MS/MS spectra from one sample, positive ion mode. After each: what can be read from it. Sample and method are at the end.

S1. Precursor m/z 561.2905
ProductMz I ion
169.1025 1404 C13H13+
183.1539 1516
186.1293 1650 C13H16N+
197.0970 1913 C14H13O+
214.1232 9956 C14H16NO+
215.1426 2457 C15H19O+
216.1023 1545 C13H14NO2+
217.1216 1534
244.0973 4377 C14H14NO3+
245.0819 1492
326.1389 2227
343.1650 10000 C14H23N4O6+
344.1667 1987
411.2283 1644
-> Ion formula probably C23H41N6O10+. This spectrum alone may not be enough to confirm it. Elutes at 143 s.

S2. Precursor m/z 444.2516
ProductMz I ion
70.0726 1208
86.1031 772
130.0561 1686
147.0827 5205
148.0854 368
157.1400 283
166.0596 803 C7H8N3O2+
173.1347 2888
174.1375 368
199.1137 739 C14H15O+
227.1087 1148 C15H15O2+
244.1353 10000 C15H18NO2+
245.1375 1370
263.1123 1990 C11H19O7+
-> Ion formula probably C19H34N5O7+. This spectrum alone may not be enough to confirm it. Elutes at 155 s.

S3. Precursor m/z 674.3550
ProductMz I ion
147.0819 980 C10H11O+
185.0973 1003 C13H13O+
233.1339 1255
235.0971 960
244.1343 10000
245.0818 1482
245.1367 1252
261.1291 842
268.1701 547 C18H22NO+
332.1505 5981
333.1537 739
407.1989 557
504.2500 2150
505.2533 609
-> Likely formula C32H47N7O9 ([M+H]+, ion C32H48N7O9+). Elutes at 149 s.

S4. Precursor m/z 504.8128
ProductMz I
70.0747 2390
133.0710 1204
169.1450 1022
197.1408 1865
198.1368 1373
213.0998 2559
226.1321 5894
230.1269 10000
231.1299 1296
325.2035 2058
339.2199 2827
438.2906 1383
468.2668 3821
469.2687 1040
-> Formula: undetermined. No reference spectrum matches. Elutes at 206 s.

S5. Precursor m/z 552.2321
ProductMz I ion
70.0723 676
91.0594 169
119.0537 188
136.0807 8184
137.0839 783
159.0814 1078 C11H11O+
185.0963 235
187.0756 788 C12H11O2+
203.1070 10000 C13H15O2+
204.1100 1009
233.1336 163
244.1332 247
350.1359 186
366.1684 597
-> Likely formula C24H33N5O10 ([M+H]+, ion C24H34N5O10+). Class: Polypeptides. A better scan would help confirm this. Elutes at 139 s.
Ranked candidates for C24H33N5O10 [M+H]+: CC(NC(=O)C(N)CC(=O)O)C(=O)NC(Cc1ccc(O)cc1)C(=O)N1CCCC1C(=O)NC(CO)C(=O)O: 49%; none of these: 51%

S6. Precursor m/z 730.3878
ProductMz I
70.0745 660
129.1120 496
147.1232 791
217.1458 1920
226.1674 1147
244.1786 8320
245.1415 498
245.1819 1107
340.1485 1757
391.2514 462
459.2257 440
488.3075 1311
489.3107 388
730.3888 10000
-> Small ions: 147.1232 C5H15N4O+, 129.1120 C5H13N4+. Formula: undetermined. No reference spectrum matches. Elutes at 200 s.

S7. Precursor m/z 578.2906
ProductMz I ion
133.0668 1738
185.0975 2834 C13H13O+
217.1372 2278 C10H21N2OS+
229.1604 10000
244.0981 3625
259.0810 1906
312.1971 2292
331.1661 2098
332.1330 2308 C14H22NO8+
350.1442 2346 C14H24NO9+
373.1411 1685
376.1952 3159
428.2191 3594
514.2926 2144
-> Likely formula C24H43N5O9S ([M+H]+, ion C24H44N5O9S+). A better scan would help confirm this. Elutes at 151 s.

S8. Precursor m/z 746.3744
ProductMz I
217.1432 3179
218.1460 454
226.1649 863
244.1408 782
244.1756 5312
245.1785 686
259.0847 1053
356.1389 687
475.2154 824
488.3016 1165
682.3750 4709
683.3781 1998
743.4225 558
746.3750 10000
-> Formula: undetermined. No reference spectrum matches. Elutes at 176 s.

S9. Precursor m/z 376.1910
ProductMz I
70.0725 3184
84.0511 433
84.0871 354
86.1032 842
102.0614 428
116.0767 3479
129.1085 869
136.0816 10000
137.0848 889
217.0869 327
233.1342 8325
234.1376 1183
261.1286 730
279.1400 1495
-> Ion formula C19H26N3O5+; adduct and structure open. Some main peaks are unassigned, so the spectrum may be mixed. Elutes at 152 s.

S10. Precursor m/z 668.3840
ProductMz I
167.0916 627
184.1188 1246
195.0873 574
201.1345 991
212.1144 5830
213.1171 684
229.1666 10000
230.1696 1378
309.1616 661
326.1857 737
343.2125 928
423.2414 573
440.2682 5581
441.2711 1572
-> Candidate ion formulas, none certain: C35H58NO9S+ 0.13. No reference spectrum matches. Elutes at 196 s.

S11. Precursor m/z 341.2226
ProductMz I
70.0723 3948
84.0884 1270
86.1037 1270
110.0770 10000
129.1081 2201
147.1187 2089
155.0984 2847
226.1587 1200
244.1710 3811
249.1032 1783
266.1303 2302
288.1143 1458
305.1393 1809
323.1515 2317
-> Ion formula probably C16H29N4O4+. A better scan would help confirm this. Some main peaks are unassigned, so the spectrum may be mixed. Elutes at 145 s.

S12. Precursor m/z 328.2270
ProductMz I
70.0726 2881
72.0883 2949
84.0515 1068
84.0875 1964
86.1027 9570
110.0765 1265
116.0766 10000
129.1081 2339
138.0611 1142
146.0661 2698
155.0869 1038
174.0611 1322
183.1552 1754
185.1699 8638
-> Ion formula probably C16H30N3O4+. Some main peaks are unassigned, so the spectrum may be mixed. Elutes at 148 s.

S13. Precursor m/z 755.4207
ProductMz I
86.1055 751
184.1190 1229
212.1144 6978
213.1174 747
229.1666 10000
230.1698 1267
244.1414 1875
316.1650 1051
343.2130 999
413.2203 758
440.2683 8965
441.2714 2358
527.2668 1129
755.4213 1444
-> Formula: undetermined. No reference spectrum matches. Elutes at 195 s.

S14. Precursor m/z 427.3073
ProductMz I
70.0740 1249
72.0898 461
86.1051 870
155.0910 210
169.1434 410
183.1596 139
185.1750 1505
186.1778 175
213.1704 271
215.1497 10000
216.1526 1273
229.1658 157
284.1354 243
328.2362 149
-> Candidate ion formulas, none certain: C25H39N4O2+ 0.08. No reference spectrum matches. Elutes at 185 s.

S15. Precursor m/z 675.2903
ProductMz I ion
70.0725 431
157.1033 717
185.0982 1665
217.0876 578
227.0721 479
235.0983 1676
244.1350 2499 C15H18NO2+
245.0825 2153
314.1406 512
332.1511 10000
333.1540 1693
344.1514 474
431.2202 405
504.2519 534
-> Ion formula probably C27H43N6O14+. A better scan would help confirm this. Elutes at 154 s.

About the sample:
Sample origin: Staphylococcus aureus
Acquired on: maXis
Preparation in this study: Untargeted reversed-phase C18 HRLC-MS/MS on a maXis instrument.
Method: RP-C18 untargeted LC-MS/MS, maXis
Medium: RPMI
Data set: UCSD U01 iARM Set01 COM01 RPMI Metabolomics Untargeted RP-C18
Keywords: UCSD U01
MassIVE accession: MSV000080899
